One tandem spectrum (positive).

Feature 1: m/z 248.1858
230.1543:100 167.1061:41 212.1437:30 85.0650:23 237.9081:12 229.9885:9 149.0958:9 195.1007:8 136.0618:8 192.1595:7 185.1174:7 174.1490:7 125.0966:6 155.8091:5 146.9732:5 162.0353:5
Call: Best ion formula, uncertain: C12H26NO4+. tR 6.0 min.
